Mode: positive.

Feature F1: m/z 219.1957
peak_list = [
    (89.060,999),
    (101.096,222,"C6H13O+"),
    (161.133,205),
    (201.164,182),
    (107.070,165,"C4H11O3+"),
    (83.086,145,"C6H11+"),
    (201.128,120),
    (173.133,88),
    (145.101,80),
    (159.117,75)
]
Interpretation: [M+H]+ of C12H26O3; a weak lead is 1-[2-(2-butoxyethoxy)ethoxy]butane, CCCCOCCOCCOCCCC or something close to it. Class: Organooxygen compounds. Confidence 0.51. Observed at 10.0 min.

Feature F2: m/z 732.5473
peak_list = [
    (117.091,999,"C6H13O2+"),
    (175.133,420,"C9H19O3+"),
    (115.076,219,"C6H11O2+"),
    (233.175,172,"C12H25O4+"),
    (99.080,57,"C6H11O+"),
    (101.096,46,"C6H13O+")
]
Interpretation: Likely PPG (12), CC(O)COC(C)COC(C)COC(C)COC(C)COC(C)COC(C)COC(C)COC(C)COC(C)COC(C)COC(C)CO (C36H74O13, [M+NH4]+). Class: Organooxygen compounds. Confidence 0.89. Observed at 9.9 min.
Structure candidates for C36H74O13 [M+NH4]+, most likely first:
PPG (12), CC(O)COC(C)COC(C)COC(C)COC(C)COC(C)COC(C)COC(C)COC(C)COC(C)COC(C)COC(C)CO, p=0.89
something else, p=0.11

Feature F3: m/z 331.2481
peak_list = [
    (111.044,999,"C6H7O2+"),
    (153.128,718,"C10H17O+"),
    (101.060,682,"C5H9O2+"),
    (129.055,620,"C6H9O3+"),
    (135.117,524,"C10H15+"),
    (147.065,255,"C6H11O4+"),
    (185.154,184,"C11H21O2+"),
    (83.049,183,"C5H7O+"),
    (97.065,155,"C6H9O+"),
    (98.984,146)
]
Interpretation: Ion C18H35O5+, likely [M+H]+ of C18H34O5; structure open. Confidence 0.89. Observed at 9.8 min.
Structure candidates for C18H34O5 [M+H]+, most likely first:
6-(12-hydroxydodecoxy)-6-oxohexanoic acid, O=C(O)CCCCC(=O)OCCCCCCCCCCCCO, p=0.06
CCCCCCOC(=O)CCCCC(=O)OCCCCCCO (in silico), p=0.05
something else, p=0.89

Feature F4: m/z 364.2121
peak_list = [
    (332.221,999),
    (95.086,452,"C7H11+"),
    (233.117,281,"C14H17O3+"),
    (271.191,277,"C15H27O4+ (C5H3NO lost)"),
    (109.101,238,"C8H13+"),
    (126.091,227),
    (251.126,227),
    (257.174,194,"C14H25O4+"),
    (107.086,171,"C8H11+"),
    (329.211,167)
]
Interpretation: The ion is C20H30NO5+. Confidence 0.96. Observed at 9.8 min.

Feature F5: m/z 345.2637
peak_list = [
    (277.216,999,"C18H29O2+ (CH8O3 lost)"),
    (295.227,639,"C18H31O3+ (CH6O2 lost)"),
    (85.101,585,"C6H13+"),
    (113.096,538,"C7H13O+"),
    (139.112,425,"C9H15O+"),
    (95.086,411,"C7H11+"),
    (121.101,395,"C9H13+"),
    (309.243,355,"C19H33O3+ (2 H2O lost)"),
    (185.117,300,"C10H17O3+"),
    (81.070,293,"C6H9+")
]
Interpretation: Tentatively the lipid FA 18:1;O3 methyl ester (C19H36O5, [M+H]+). Confidence 0.54. Observed at 9.7 min.

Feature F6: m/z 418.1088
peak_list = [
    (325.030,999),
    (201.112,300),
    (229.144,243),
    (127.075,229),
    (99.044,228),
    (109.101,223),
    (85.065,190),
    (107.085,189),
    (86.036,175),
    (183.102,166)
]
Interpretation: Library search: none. Formula candidates: C15H20N3O11+, score 0.17. Small ions: 127.075 C7H11O2+, 109.101 C8H13+, 107.085 C8H11+, 99.044 C5H7O2+, 85.065 C5H9O+. Observed at 9.7 min.

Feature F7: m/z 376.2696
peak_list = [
    (135.117,999,"C10H15+"),
    (107.086,328,"C8H11+"),
    (189.112,286,"C9H17O4+"),
    (125.096,267,"C8H13O+"),
    (191.180,255,"C14H23+"),
    (121.101,250,"C9H13+"),
    (95.086,218,"C7H11+"),
    (93.070,188,"C7H9+"),
    (109.101,177,"C8H13+"),
    (83.086,176,"C6H11+")
]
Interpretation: Ion C19H38NO6+, likely [M+NH4]+ of C19H34O6; structure open. Confidence 0.70. Observed at 9.8 min.

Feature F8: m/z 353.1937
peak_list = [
    (353.194,999,"C17H30NaO6+ precursor"),
    (214.152,182),
    (228.168,152),
    (213.148,88,"C12H21O3+"),
    (227.164,58,"C13H23O3+"),
    (95.086,54,"C7H11+"),
    (123.080,53,"C8H11O+"),
    (109.101,45,"C8H13+"),
    (107.086,43,"C8H11+"),
    (81.070,42,"C6H9+")
]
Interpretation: Ion C17H30NaO6+, likely [M+Na]+ of C17H30O6; structure open. Class: Fatty Acyls. Another ion of the same compound would help confirm this. Confidence 0.91. Observed at 9.9 min.

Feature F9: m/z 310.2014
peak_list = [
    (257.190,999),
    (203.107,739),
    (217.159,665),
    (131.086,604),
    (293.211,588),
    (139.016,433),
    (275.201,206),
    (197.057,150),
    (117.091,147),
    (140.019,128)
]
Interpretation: Ion C17H28NO4+, likely [M+NH4]+ of C17H24O4; structure open. Much of the strong signal is not assigned to this ion. Observed at 9.9 min.

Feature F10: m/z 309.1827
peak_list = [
    (139.016,999,"C3H8O4P+"),
    (197.057,336,"C6H14O5P+"),
    (98.984,181,"H4O4P+"),
    (131.086,74,"C10H11+"),
    (133.065,66,"C9H9O+"),
    (123.080,63,"C8H11O+"),
    (147.044,50),
    (95.086,43,"C7H11+")
]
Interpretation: Ion formula probably C14H30O5P+. Confidence 0.59. Observed at 9.9 min.

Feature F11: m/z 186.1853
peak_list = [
    (186.185,999,"C11H24NO+ precursor"),
    (116.107,474,"C6H14NO+ (C5H10 lost)"),
    (154.123,266),
    (109.101,97,"C8H13+ (C3H11NO lost)"),
    (137.096,42),
    (95.086,40,"C7H11+ (C4H13NO lost)"),
    (119.086,25),
    (81.070,21,"C6H9+"),
    (136.112,19),
    (91.054,19)
]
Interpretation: [M+H]+ of C11H23NO; a weak lead is N-pentylhexanamide, CCCCCNC(=O)CCCCC or something close to it. Confidence 0.52. Observed at 9.8 min.

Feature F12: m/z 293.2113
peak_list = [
    (251.143,999),
    (275.201,271,"C18H27O2+ (H2O lost)"),
    (293.211,231,"C18H29O3+ precursor"),
    (257.190,222,"C18H25O+ (2 H2O lost)"),
    (131.086,215,"C10H11+"),
    (149.024,174),
    (217.159,173,"C15H21O+ (C3H8O2 lost)"),
    (95.086,140,"C7H11+"),
    (109.101,137,"C8H13+"),
    (119.086,128,"C9H11+")
]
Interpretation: Ion C18H29O3+, likely [M+H]+ of C18H28O3; structure open. Confidence 0.86. Observed at 10.0 min.

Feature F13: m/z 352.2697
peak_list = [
    (239.164,999,"C14H23O3+"),
    (207.138,405),
    (243.211,196),
    (189.128,171,"C13H17O+"),
    (224.165,142),
    (147.117,135,"C11H15+"),
    (95.086,121,"C7H11+"),
    (335.222,107),
    (289.216,104),
    (317.211,87)
]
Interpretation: Ion formula probably C17H38NO6+. Another ion of the same compound would help confirm this. Confidence 0.71. Observed at 10.0 min.

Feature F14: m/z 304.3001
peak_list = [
    (304.300,999,"C21H38N+ precursor"),
    (91.054,334,"C7H7+"),
    (212.237,235,"C14H30N+ (C7H8 lost)"),
    (114.091,40),
    (287.165,38),
    (269.155,28),
    (286.187,27),
    (227.144,20),
    (153.128,19),
    (81.070,18,"C6H9+")
]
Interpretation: Likely Benzododecinium, CCCCCCCCCCCC[N+](C)(C)Cc1ccccc1 or a close isomer (C21H38N, [M]+). Class: Benzene and substituted derivatives. Confidence 0.90. Observed at 9.9 min.
Structure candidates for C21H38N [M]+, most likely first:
Benzododecinium, CCCCCCCCCCCC[N+](C)(C)Cc1ccccc1, p=0.90
something else, p=0.10

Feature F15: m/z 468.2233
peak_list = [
    (451.196,999,"C23H31O9+ (NH3 lost)"),
    (193.050,661,"C10H9O4+"),
    (404.277,333),
    (436.303,329),
    (149.024,203,"C8H5O3+"),
    (109.101,183,"C8H13+"),
    (107.086,135,"C8H11+"),
    (95.086,132,"C7H11+"),
    (85.065,123,"C5H9O+"),
    (450.372,123)
]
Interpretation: Ion formula probably C23H34NO9+. Confidence 0.72. Observed at 10.0 min.

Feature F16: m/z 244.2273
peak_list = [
    (227.201,999,"C14H27O2+ (NH3 lost)"),
    (244.226,751,"C14H30NO2+ precursor"),
    (95.086,349,"C7H11+"),
    (109.101,226,"C8H13+"),
    (226.216,220,"C14H28NO+ (H2O lost)"),
    (162.091,188),
    (229.147,156),
    (81.070,153,"C6H9+"),
    (226.181,149),
    (187.099,139)
]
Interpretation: [M+H]+ of C14H29NO2; a weak lead is N-lauroylethanolamine, CCCCCCCCCCCC(=O)NCCO or something close to it. Class: Organonitrogen compounds. Confidence 0.69. Observed at 9.9 min.

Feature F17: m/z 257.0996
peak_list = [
    (240.097,999,"C16H16S+•"),
    (257.100,776,"C16H17OS+ precursor"),
    (225.073,153,"C15H13S+ (CH4O lost)"),
    (239.143,56),
    (183.117,48,"C14H15+ (C2H2OS lost)"),
    (215.143,45)
]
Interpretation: Ion C16H17OS+, likely [M+H]+ of C16H16OS; structure open. Confidence 0.89. Observed at 9.7 min.
Structure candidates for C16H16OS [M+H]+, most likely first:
3-ethyl-8-methyl-6H-benzo[c]thiochromene 5-oxide, CCc1ccc2c(c1)S(=O)Cc1cc(C)ccc1-2, p=0.04
2,9,9-trimethylthioxanthene 10-oxide, Cc1ccc2c(c1)C(C)(C)c1ccccc1S2=O, p=0.03
CCc1ccc2c(c1)S(=O)c1cc(CC)ccc1-2 (in silico), p=0.03
something else, p=0.90

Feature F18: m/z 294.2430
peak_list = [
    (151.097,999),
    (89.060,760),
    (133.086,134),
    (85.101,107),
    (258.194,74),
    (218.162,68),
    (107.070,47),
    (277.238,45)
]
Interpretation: The ion is C18H32NO2+. This scan alone may not settle the call. Much of the strong signal is not assigned to this ion. Observed at 10.1 min.

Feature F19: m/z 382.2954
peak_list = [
    (154.123,999,"C9H16NO+"),
    (172.133,804,"C9H18NO2+"),
    (167.107,320,"C10H15O2+"),
    (203.084,310),
    (149.096,289,"C10H13O+"),
    (107.086,283,"C8H11+"),
    (109.101,166,"C8H13+"),
    (364.294,135),
    (95.086,134,"C7H11+"),
    (121.101,117,"C9H13+")
]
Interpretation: The ion is C22H40NO4+. This scan alone may not settle the call. Confidence 0.92. Observed at 9.9 min.

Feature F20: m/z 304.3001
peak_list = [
    (304.300,999,"C21H38N+ precursor"),
    (91.054,379,"C7H7+"),
    (212.237,239,"C14H30N+ (C7H8 lost)")
]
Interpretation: Benzododecinium, CCCCCCCCCCCC[N+](C)(C)Cc1ccccc1 or a close isomer (C21H38N, [M]+). Class: Benzene and substituted derivatives. Confidence 0.97. Observed at 9.8 min.
Structure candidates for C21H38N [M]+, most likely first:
Benzododecinium, CCCCCCCCCCCC[N+](C)(C)Cc1ccccc1, p=0.97
something else, p=0.03

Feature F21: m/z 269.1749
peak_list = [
    (195.138,999,"C12H19O2+ (C3H6O2 lost)"),
    (252.097,231),
    (109.101,207,"C8H13+"),
    (139.112,194,"C9H15O+"),
    (269.175,156,"C15H25O4+ precursor"),
    (149.133,129,"C11H17+"),
    (139.075,120,"C8H11O2+"),
    (151.148,118,"C11H19+"),
    (135.080,117,"C9H11O+"),
    (251.201,101)
]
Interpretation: Ion C15H25O4+, likely [M+H]+ of C15H24O4; structure open. Confidence 0.90. Observed at 9.9 min.

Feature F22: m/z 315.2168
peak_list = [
    (127.075,999,"C7H11O2+"),
    (153.127,755,"C10H17O+"),
    (113.060,753,"C6H9O2+"),
    (135.117,625,"C10H15+"),
    (95.086,344,"C7H11+"),
    (95.049,340,"C6H7O+"),
    (297.185,339),
    (85.065,331,"C5H9O+"),
    (171.138,298,"C10H19O2+"),
    (107.086,281,"C8H11+")
]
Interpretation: Ion C17H31O5+, likely [M+H]+ of C17H30O5; structure open. Confidence 0.71. Observed at 9.9 min.

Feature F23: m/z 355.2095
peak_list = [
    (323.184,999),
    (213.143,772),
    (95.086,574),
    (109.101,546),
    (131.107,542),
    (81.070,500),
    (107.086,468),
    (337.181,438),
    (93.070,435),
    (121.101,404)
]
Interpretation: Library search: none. Formula: undetermined. Losses from the precursor: CH4O to 323.184. Small ions: 131.107 C7H15O2+, 121.101 C9H13+, 109.101 C8H13+, 107.086 C8H11+, 95.086 C7H11+, 93.070 C7H9+, 81.070 C6H9+. Observed at 9.7 min.

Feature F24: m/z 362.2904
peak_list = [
    (277.216,999,"C18H29O2+ (CH11NO3 lost)"),
    (309.243,889,"C19H33O3+ (2 H2O + NH3 lost)"),
    (295.227,683,"C18H31O3+ (CH9NO2 lost)"),
    (113.096,404,"C7H13O+"),
    (95.086,363,"C7H11+"),
    (99.044,332,"C5H7O2+"),
    (121.101,311,"C9H13+"),
    (85.101,304,"C6H13+"),
    (139.112,294,"C9H15O+"),
    (139.075,248,"C8H11O2+")
]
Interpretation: Tentatively the lipid FA 18:1;O3 methyl ester (C19H36O5, [M+NH4]+). Confidence 0.54. Observed at 9.7 min.

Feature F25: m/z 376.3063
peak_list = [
    (135.117,999,"C10H15+"),
    (191.180,283,"C14H23+"),
    (107.086,275,"C8H11+"),
    (121.101,265,"C9H13+"),
    (95.086,190,"C7H11+"),
    (83.086,171,"C6H11+"),
    (93.070,147,"C7H9+"),
    (109.101,142,"C8H13+"),
    (151.097,140,"C6H15O4+"),
    (149.133,114,"C11H17+")
]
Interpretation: Ion C20H42NO5+, likely [M+NH4]+ of C20H38O5; structure open. Confidence 0.87. Observed at 9.8 min.

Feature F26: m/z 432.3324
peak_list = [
    (119.086,999,"C9H11+"),
    (135.080,327,"C9H11O+"),
    (235.169,215,"C15H23O2+"),
    (217.159,193,"C15H21O+"),
    (107.086,168,"C8H11+"),
    (159.117,166,"C12H15+"),
    (173.133,145,"C13H17+"),
    (199.149,111,"C15H19+"),
    (167.107,76,"C10H15O2+"),
    (157.101,72,"C12H13+")
]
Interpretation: Ion formula probably C23H46NO6+. The call may need more than this one scan. Confidence 0.61. Observed at 9.9 min.

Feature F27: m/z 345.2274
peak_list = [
    (277.216,999),
    (309.243,688),
    (113.096,679,"C7H13O+"),
    (95.086,575,"C7H11+"),
    (85.101,549,"C6H13+"),
    (121.101,545,"C9H13+"),
    (139.112,509,"C9H15O+"),
    (295.227,381),
    (165.128,365,"C11H17O+"),
    (81.070,325,"C6H9+")
]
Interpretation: Ion C18H33O6+, likely [M+H]+ of C18H32O6; structure open. Confidence 0.79. Observed at 10.1 min.

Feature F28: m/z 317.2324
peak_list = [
    (111.044,999,"C6H7O2+"),
    (129.055,714,"C6H9O3+"),
    (115.076,673,"C6H11O2+"),
    (161.081,634,"C7H13O4+"),
    (143.070,618,"C7H11O3+"),
    (267.196,446,"C16H27O3+ (CH6O2 lost)"),
    (83.086,435,"C6H11+"),
    (147.065,328,"C6H11O4+"),
    (101.060,304,"C5H9O2+"),
    (299.201,216)
]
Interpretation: [M+H]+ of C17H32O5; a weak lead is 7-(10-hydroxydecoxy)-7-oxoheptanoic acid, O=C(O)CCCCCC(=O)OCCCCCCCCCCO or something close to it. Confidence 0.52. Observed at 9.9 min.
Structure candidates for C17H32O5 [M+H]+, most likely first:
7-(10-hydroxydecoxy)-7-oxoheptanoic acid, O=C(O)CCCCCC(=O)OCCCCCCCCCCO, p=0.21
something else, p=0.79

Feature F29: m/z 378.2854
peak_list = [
    (185.117,999,"C10H17O3+"),
    (261.170,173,"C13H25O5+"),
    (95.086,76,"C7H11+"),
    (149.060,72,"C9H9O2+"),
    (161.096,56,"C11H13O+"),
    (103.076,51,"C5H11O2+")
]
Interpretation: Ion formula probably C19H40NO6+. Confidence 0.74. Observed at 10.1 min.

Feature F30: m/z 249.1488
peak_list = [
    (173.133,999,"C13H17+ (C2H4O3 lost)"),
    (231.175,737),
    (119.086,658,"C9H11+"),
    (189.164,626),
    (133.101,419,"C10H13+"),
    (187.148,264,"C14H19+ (CH2O3 lost)"),
    (147.117,236,"C11H15+"),
    (189.128,219,"C13H17O+ (C2H4O2 lost)"),
    (95.086,212,"C7H11+"),
    (213.164,196)
]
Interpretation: Ion C15H21O3+, likely [M+H]+ of C15H20O3; structure open. Confidence 0.75. Observed at 9.8 min.

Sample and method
Source given for the study: environmental samples
Instrument: Q Exactive
This injection: setting: coral reef; material: reef water dissolved organic matter
Title: Moorea2021 Diel PearlJam Recharge
Tags: Coral reefs, DOM
